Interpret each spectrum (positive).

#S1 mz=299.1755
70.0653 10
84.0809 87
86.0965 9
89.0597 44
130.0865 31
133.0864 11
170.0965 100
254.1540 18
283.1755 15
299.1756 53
Best ion formula, uncertain: C18H23N2O2+. It comes off at 1.5 min.
Peak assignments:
- 70.0653 C4H8N+
- 84.0809 C5H10N+
- 86.0965 C5H12N+
- 130.0865 C6H12NO2+
- 170.0965 C12H12N+
- 254.1540 C17H20NO+ (CH3NO lost)
- 299.1756 C18H23N2O2+ (precursor)

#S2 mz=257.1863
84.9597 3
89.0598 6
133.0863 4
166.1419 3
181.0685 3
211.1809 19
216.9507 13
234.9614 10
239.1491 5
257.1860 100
Composition C13H25N2O3+; not identified further. A better scan would help confirm this. It comes off at 1.5 min.

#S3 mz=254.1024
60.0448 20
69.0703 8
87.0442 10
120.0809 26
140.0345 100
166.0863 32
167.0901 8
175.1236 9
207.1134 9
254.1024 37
Ion C12H16NO5+, likely [M+H]+ of C12H15NO5; structure open. It comes off at 0.9 min.
Peak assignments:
- 60.0448 C2H6NO+
- 69.0703 C5H9+
- 87.0442 C4H7O2+
- 120.0809 C8H10N+
- 140.0345 C6H6NO3+
- 166.0863 C9H12NO2+ (C3H4O3 lost)
- 254.1024 C12H16NO5+ (precursor)

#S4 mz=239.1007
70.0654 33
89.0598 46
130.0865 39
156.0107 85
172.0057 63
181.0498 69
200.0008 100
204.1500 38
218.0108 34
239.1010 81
Composition C9H16N2NaO4+; not identified further. Another ion of the same compound would help confirm this. It comes off at 0.5 min.

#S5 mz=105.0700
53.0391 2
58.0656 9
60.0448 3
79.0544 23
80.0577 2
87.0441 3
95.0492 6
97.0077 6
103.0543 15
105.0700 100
Composition C8H9+; not identified further. It comes off at 0.8 min.

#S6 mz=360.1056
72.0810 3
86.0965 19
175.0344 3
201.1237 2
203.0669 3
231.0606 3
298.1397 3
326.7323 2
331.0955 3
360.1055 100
Fragments with one fitting formula: 86.0965 C5H12N+, 72.0810 C4H10N+. Commonly read as 86.0965 (leucine or isoleucine immonium), though other structures fit. It comes off at 1.4 min.

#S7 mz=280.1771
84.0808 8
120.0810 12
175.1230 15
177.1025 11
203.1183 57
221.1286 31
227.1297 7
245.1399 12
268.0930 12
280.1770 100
Neutral losses: H2O + NH3 to 245.1399. Fragments with one fitting formula: 120.0810 C8H10N+, 84.0808 C5H10N+. Commonly read as 120.0810 (phenylalanine immonium), though other structures fit. It comes off at 1.0 min.

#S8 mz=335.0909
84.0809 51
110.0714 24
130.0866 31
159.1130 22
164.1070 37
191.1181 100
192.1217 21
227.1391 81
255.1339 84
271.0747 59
Ion C12H19N2O7S+, likely [M+H]+ of C12H18N2O7S; structure open. It comes off at 0.9 min.
Peak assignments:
- 84.0809 C5H10N+
- 130.0866 C6H12NO2+
- 159.1130 C7H15N2O2+
- 164.1070 C10H14NO+
- 191.1181 C11H15N2O+
- 227.1391 C11H19N2O3+
- 255.1339 C12H19N2O4+ (SO3 lost)
- 271.0747 C11H15N2O4S+ (CH2O2 + H2O lost)

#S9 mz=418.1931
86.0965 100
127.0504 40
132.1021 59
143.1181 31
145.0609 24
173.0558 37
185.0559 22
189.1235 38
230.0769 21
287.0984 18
Best ion formula, uncertain: C16H28N5O8+. It comes off at 0.9 min.
Peak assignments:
- 86.0965 C5H12N+
- 127.0504 C5H7N2O2+
- 132.1021 C6H14NO2+
- 143.1181 C7H15N2O+
- 145.0609 C5H9N2O3+
- 173.0558 C6H9N2O4+
- 185.0559 C7H9N2O4+
- 189.1235 C8H17N2O3+
- 230.0769 C8H12N3O5+
- 287.0984 C10H15N4O6+

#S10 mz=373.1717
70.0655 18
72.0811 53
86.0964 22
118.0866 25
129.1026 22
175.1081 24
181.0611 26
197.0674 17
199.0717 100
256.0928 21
Ion C15H25N4O7+, likely [M+H]+ of C15H24N4O7; structure open. It comes off at 0.8 min.
Peak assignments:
- 70.0655 C4H8N+
- 72.0811 C4H10N+
- 86.0964 C5H12N+
- 118.0866 C5H12NO2+
- 129.1026 C6H13N2O+
- 175.1081 C7H15N2O3+
- 181.0611 C8H9N2O3+
- 197.0674 C7H9N4O3+
- 199.0717 C8H11N2O4+
- 256.0928 C10H14N3O5+

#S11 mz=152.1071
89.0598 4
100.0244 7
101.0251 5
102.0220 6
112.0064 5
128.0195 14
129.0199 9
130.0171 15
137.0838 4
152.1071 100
Best ion formula, uncertain: C9H14NO+. It comes off at 1.1 min.

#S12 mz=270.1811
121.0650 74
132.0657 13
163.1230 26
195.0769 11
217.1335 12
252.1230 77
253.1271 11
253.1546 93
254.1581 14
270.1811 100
Best ion formula, uncertain: C13H24N3O3+. It comes off at 0.4 min.
Peak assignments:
- 121.0650 C8H9O+
- 132.0657 C5H10NO3+
- 163.1230 C10H15N2+
- 217.1335 C13H17N2O+ (2 H2O + NH3 lost)
- 253.1546 C13H21N2O3+ (NH3 lost)
- 270.1811 C13H24N3O3+ (precursor)

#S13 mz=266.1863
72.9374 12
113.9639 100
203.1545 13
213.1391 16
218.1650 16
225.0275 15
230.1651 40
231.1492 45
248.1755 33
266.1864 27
Best ion formula, uncertain: C14H24N3O2+. It comes off at 1.5 min.
Peak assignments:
- 203.1545 C13H19N2+ (CH5NO2 lost)
- 213.1391 C14H17N2+ (2 H2O + NH3 lost)
- 218.1650 C13H20N3+ (CH4O2 lost)
- 230.1651 C14H20N3+ (2 H2O lost)
- 231.1492 C14H19N2O+ (H2O + NH3 lost)
- 248.1755 C14H22N3O+ (H2O lost)
- 266.1864 C14H24N3O2+ (precursor)

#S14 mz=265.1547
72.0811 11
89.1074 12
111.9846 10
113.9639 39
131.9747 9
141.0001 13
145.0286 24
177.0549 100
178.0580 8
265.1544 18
Likely Feruloylputrescine, COc1cc(C=CC(=O)NCCCCN)ccc1O (C14H20N2O3, [M+H]+). It comes off at 1.2 min.
Peak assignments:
- 72.0811 C4H10N+
- 89.1074 C4H13N2+
- 145.0286 C9H5O2+
- 177.0549 C10H9O3+ feruloyl acylium
- 265.1544 C14H21N2O3+ (precursor)
Ranked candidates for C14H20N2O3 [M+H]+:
- 0.71 Feruloylputrescine, COc1cc(C=CC(=O)NCCCCN)ccc1O
- 0.14 COc1ccc(C=CC(=O)NCCCCN)cc1O
- 0.15 none of these

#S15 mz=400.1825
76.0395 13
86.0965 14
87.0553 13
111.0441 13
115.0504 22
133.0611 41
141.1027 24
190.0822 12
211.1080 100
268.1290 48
Formula candidates: C16H26N5O7+, score 0.71. Top candidate: [M+H]+ of C16H25N5O7. Assuming C16H26N5O7+: peaks explained: 268.1290 C12H18N3O4+, 211.1080 C10H15N2O3+, 190.0822 C6H12N3O4+, 141.1027 C7H13N2O+, 133.0611 C4H9N2O3+, 115.0504 C4H7N2O2+, 111.0441 C6H7O2+, 87.0553 C3H7N2O+, 86.0965 C5H12N+, 76.0395 C2H6NO2+. It comes off at 0.9 min.

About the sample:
Sample origin: Homo sapiens
Acquired on: Q Exactive
Preparation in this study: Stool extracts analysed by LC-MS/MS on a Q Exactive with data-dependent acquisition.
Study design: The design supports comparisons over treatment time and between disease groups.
Run details: time: week 14; material: feces; clinical group: Crohn's disease
Data set: Untargeted Metabolomics Samples UCSD
